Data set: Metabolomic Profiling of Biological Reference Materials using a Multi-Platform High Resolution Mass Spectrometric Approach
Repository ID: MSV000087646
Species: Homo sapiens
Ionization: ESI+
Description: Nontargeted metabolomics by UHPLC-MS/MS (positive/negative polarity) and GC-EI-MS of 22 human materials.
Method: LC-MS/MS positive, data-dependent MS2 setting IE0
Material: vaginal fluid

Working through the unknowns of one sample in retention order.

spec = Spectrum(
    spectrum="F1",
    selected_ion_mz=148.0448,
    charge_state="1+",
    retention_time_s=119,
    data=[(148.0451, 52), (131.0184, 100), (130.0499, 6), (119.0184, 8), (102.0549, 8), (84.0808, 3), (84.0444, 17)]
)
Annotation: Precursor loses NH3 to 131.0184.

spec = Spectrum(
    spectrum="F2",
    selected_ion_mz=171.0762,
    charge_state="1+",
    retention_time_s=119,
    data=[(171.0764, 100, "C7H11N2O3+ precursor"), (125.0709, 13, "C6H9N2O+ (CH2O2 lost)"), (96.0681, 9), (95.0602, 1, "C5H7N2+ (C2H4O3 lost)"), (89.0709, 7, "C3H9N2O+ (C4H2O2 lost)"), (83.0856, 1, "C6H11+ (CN2O3 lost)"), (72.0444, 3, "C3H6NO+ (C4H5NO2 lost)")]
)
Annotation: Tentatively 1-methyl-5-imidazolelactic acid, Cn1cncc1CC(O)C(=O)O or a related isomer (C7H10N2O3, [M+H]+).
Possible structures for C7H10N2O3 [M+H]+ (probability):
- 1-methyl-5-imidazolelactic acid, Cn1cncc1CC(O)C(=O)O, p=0.45
- 2-hydroxy-3-(1-methylimidazol-4-yl)propanoic acid, Cn1cnc(CC(O)C(=O)O)c1, p=0.07
- other, p=0.48

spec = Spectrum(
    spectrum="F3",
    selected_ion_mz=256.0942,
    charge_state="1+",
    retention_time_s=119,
    data=[(256.0943, 72, "C8H19NO6P+ precursor"), (184.0734, 100, "C5H15NO4P+ (C3H4O2 lost)"), (124.9998, 3), (104.1070, 23, "C5H14NO+"), (86.0963, 5, "C5H12N+")]
)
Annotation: Ion formula probably C8H19NO6P+.
Possible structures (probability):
- C[N+](C)(C)CCOP(=O)([O-])OCC(=O)CO as [M+H]+ (in silico), p=0.11
- C[N+](C)(C)CCOP(=O)(O)OCCOC=O as [M+H]+, p=0.03
- other, p=0.86

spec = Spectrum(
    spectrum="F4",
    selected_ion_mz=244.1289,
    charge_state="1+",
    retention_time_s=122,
    data=[(244.1290, 99, "C10H18N3O4+ precursor"), (227.1024, 16, "C10H15N2O4+ (NH3 lost)"), (147.0764, 82, "C5H11N2O3+ (C5H7NO lost)"), (130.0499, 14, "C5H8NO3+"), (115.0865, 4), (84.0808, 6, "C5H10N+"), (70.0652, 100, "C4H8N+")]
)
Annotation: [M+H]+ of C10H17N3O4; probably Pro-Gln, NC(=O)CCC(NC(=O)C1CCCN1)C(=O)O or a near isomer. Likely class: Carboxylic acids and derivatives.
Possible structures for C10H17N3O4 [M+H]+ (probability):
- Pro-Gln, NC(=O)CCC(NC(=O)C1CCCN1)C(=O)O, p=0.42
- other, p=0.58

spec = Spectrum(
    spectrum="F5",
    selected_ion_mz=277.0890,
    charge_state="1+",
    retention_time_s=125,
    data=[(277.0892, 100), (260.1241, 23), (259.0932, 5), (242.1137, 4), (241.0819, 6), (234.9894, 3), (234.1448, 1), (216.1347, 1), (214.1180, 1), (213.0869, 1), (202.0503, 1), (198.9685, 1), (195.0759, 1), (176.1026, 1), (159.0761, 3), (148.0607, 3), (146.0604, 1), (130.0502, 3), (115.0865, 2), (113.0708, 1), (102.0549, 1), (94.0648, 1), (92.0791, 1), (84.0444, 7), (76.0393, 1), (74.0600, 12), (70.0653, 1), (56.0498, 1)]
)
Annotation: Ion formula C9H18NaO8+; adduct and structure open. Another ion of the same compound would help confirm this.

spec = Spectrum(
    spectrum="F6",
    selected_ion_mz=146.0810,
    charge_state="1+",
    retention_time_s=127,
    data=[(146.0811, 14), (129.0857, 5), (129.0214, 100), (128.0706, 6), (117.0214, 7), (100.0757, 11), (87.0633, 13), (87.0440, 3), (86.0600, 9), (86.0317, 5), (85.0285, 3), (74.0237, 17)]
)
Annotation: Ion C6H12NO3+, likely [M+H]+ of C6H11NO3; structure open. Some main peaks are unassigned, so the spectrum may be mixed.

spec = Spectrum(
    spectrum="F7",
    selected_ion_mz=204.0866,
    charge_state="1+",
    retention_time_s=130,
    data=[(204.0863, 57, "C8H14NO5+ precursor"), (187.1080, 8), (186.0755, 9, "C8H12NO4+ (H2O lost)"), (176.1226, 4), (168.0654, 16, "C8H10NO3+ (2 H2O lost)"), (162.0762, 4), (158.0807, 6, "C7H12NO3+ (CH2O2 lost)"), (144.0657, 26, "C6H10NO3+ (C2H4O2 lost)"), (140.0705, 3), (138.0549, 59, "C7H8NO2+ (CH6O3 lost)"), (129.1025, 5), (126.0550, 100, "C6H8NO2+ (C2H6O3 lost)"), (114.0550, 4), (98.0600, 7, "C5H8NO+"), (97.0283, 8, "C5H5O2+"), (96.0444, 3), (92.0822, 3), (85.0284, 5, "C4H5O2+"), (84.0807, 20, "C5H10N+"), (84.0444, 32, "C4H6NO+"), (61.0287, 4, "C2H5O2+"), (60.0447, 39, "C2H6NO+")]
)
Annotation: [M+H-H2O]+ of C8H15NO6; probably N-acetylglucosamine, CC(=O)NC1C(O)OC(CO)C(O)C1O or a near isomer. Likely class: Organooxygen compounds.
Possible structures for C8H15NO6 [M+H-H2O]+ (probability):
- N-acetylglucosamine, CC(=O)NC1C(O)OC(CO)C(O)C1O, p=0.22
- N-Acetyl-D-Mannosamine, CC(=O)NC(C=O)C(O)C(O)C(O)CO, p=0.05
- other, p=0.73

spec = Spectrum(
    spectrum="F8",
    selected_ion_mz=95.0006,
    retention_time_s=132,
    data=[(95.0006, 100, "CH4ClN2O+ precursor"), (77.9741, 8, "CHClNO+ (NH3 lost)"), (68.0496, 4), (60.0321, 3), (51.9952, 89)]
)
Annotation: Tentatively chlorourea, NC(=O)NCl (CH3ClN2O, [M+H]+).
Possible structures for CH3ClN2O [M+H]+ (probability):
- chlorourea, NC(=O)NCl, p=0.62
- other, p=0.38

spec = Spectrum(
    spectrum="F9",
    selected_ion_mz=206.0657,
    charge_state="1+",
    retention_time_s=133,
    data=[(206.0661, 16, "C7H12NO6+ precursor"), (188.0918, 10), (188.0554, 9, "C7H10NO5+ (H2O lost)"), (170.0811, 29), (170.0448, 4), (160.0967, 29), (160.0603, 5, "C6H10NO4+ (CH2O2 lost)"), (142.0863, 14), (142.0497, 6, "C6H8NO3+ (CH2O2 + H2O lost)"), (124.0757, 5), (116.0525, 5), (106.0499, 44, "C3H8NO3+"), (101.0233, 26, "C4H5O3+"), (88.0393, 100, "C3H6NO2+"), (84.0445, 13, "C4H6NO+"), (60.0447, 17, "C2H6NO+")]
)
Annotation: Likely O-succinyl-serine, NC(COC(=O)CCC(=O)O)C(=O)O (C7H11NO6, [M+H]+). Likely class: Carboxylic acids and derivatives.
Possible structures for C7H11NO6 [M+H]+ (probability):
- O-succinyl-serine, NC(COC(=O)CCC(=O)O)C(=O)O, p=0.71
- other, p=0.29

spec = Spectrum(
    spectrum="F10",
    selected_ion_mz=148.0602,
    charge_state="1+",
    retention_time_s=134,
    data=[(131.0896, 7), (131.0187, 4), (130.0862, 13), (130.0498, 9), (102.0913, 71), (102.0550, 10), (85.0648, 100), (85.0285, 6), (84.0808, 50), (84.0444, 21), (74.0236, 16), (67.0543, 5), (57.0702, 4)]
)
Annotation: Ion C5H10NO4+, likely [M+H]+ of C5H9NO4; structure open.

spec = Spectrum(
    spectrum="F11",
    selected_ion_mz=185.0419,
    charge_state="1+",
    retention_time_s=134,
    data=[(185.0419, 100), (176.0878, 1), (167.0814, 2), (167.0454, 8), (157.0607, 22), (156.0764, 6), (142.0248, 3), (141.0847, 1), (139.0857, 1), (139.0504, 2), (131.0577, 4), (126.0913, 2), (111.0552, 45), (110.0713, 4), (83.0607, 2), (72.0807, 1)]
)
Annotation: Ion formula probably C6H10NaO5+. A better scan would help confirm this.

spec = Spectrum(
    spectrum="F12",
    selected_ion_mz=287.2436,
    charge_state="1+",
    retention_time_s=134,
    data=[(287.2436, 36, "C14H31N4O2+ precursor"), (269.2331, 6, "C14H29N4O+ (H2O lost)"), (171.1490, 100, "C9H19N2O+"), (100.0756, 42, "C5H10NO+")]
)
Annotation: Likely N1,N12-Diacetylspermine, CC(=O)NCCCNCCCCNCCCNC(C)=O (C14H30N4O2, [M+H]+). Likely class: Carboximidic acids and derivatives.
Possible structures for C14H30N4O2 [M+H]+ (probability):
- N1,N12-Diacetylspermine, CC(=O)NCCCNCCCCNCCCNC(C)=O, p=0.72
- other, p=0.28

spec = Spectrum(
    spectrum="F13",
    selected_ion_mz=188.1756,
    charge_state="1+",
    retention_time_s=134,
    data=[(188.1757, 64, "C9H22N3O+ precursor"), (171.1491, 56, "C9H19N2O+ (NH3 lost)"), (170.0632, 5), (128.0705, 4), (117.1022, 24, "C5H13N2O+ (C4H9N lost)"), (100.0756, 77, "C5H10NO+ (C4H12N2 lost)"), (72.0808, 100, "C4H10N+")]
)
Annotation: [M+H]+ of C9H21N3O; probably N8-Acetylspermidine, CC(=O)NCCCCNCCCN or a near isomer. Likely class: Carboximidic acids and derivatives.
Possible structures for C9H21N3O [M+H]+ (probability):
- N1-Acetylspermidine, CC(=O)NCCCNCCCCN, p=0.30
- N8-Acetylspermidine, CC(=O)NCCCCNCCCN, p=0.06
- other, p=0.64

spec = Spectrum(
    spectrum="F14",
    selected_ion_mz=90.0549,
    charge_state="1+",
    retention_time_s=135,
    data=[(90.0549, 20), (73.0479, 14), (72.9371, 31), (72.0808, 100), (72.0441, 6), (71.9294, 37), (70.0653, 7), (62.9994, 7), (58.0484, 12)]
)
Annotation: Ion formula probably C3H8NO2+. Some main peaks are unassigned, so the spectrum may be mixed.

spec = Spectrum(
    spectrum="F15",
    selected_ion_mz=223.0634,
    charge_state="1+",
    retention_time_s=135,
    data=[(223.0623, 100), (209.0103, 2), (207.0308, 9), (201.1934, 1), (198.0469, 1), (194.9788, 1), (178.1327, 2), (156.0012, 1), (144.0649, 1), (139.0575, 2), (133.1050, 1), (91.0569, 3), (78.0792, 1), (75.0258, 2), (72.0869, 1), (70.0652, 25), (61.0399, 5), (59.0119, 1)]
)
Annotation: Likely siloxane background ion. A better scan would help confirm this.
